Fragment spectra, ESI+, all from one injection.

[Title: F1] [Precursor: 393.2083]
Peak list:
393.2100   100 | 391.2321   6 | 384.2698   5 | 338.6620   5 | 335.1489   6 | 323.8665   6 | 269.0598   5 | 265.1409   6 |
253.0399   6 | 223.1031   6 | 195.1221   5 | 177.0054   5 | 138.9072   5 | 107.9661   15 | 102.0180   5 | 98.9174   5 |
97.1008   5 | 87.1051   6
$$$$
By mass alone: 102.0180 C3H4NO3+, 97.1008 C7H13+. No formula scored well. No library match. Eluted at 9.5 min.

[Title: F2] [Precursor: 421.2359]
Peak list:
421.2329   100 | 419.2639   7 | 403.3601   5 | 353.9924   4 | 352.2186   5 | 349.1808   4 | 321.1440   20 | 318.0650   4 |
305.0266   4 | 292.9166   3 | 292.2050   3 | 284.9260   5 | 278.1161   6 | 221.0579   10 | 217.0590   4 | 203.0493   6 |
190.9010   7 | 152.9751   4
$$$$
Tentative composition C25H34NaO4+. This ion alone may not settle the call. Eluted at 8.8 min.

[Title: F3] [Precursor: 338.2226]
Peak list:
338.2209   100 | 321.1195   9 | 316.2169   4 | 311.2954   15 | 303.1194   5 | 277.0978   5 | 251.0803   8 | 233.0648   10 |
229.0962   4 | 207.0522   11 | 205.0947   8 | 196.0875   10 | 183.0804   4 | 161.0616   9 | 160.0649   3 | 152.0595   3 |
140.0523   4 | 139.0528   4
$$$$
No formula scored well. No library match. Eluted at 8.1 min.

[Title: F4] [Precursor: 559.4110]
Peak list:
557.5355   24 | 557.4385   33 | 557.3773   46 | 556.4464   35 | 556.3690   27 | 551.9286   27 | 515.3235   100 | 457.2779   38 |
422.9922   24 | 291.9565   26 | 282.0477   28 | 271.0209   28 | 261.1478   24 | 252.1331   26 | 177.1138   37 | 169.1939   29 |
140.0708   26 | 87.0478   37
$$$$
By mass alone: 169.1939 C12H25+, 140.0708 C7H10NO2+. No formula scored well. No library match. Eluted at 9.7 min.

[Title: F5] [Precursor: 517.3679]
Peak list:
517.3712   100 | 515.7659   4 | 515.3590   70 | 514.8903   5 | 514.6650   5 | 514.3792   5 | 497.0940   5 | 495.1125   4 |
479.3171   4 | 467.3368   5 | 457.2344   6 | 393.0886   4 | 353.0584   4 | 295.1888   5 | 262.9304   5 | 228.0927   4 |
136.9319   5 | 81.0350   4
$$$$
No formula scored well. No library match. Eluted at 9.3 min.

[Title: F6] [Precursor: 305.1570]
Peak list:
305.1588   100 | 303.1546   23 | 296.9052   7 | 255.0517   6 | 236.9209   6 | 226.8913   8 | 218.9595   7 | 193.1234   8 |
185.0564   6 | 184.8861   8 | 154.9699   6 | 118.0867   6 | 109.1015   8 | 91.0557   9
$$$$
By mass alone: 118.0867 C5H12NO2+, 109.1015 C8H13+. No formula scored well. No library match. Eluted at 8.4 min.

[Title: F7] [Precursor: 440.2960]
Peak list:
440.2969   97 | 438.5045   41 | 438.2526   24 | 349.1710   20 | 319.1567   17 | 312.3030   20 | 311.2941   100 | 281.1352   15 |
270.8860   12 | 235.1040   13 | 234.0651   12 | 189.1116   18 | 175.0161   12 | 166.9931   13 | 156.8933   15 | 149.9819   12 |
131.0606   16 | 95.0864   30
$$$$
No formula scored well. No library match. Eluted at 8.0 min.

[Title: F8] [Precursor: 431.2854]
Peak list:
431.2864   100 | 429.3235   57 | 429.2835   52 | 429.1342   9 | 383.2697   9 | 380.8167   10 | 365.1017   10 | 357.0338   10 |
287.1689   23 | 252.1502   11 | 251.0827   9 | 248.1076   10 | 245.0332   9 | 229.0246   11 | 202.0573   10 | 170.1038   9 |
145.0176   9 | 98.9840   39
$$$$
No formula scored well. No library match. Eluted at 8.9 min.

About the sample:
Organism: Homo sapiens
Mass spectrometer: maXis
Study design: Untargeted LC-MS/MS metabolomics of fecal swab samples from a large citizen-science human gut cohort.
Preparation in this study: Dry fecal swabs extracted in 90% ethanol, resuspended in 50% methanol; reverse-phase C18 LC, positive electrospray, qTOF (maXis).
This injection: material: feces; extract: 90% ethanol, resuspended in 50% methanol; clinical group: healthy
Dataset: AmericanGut3K dataset
Keywords: Fecal
Repository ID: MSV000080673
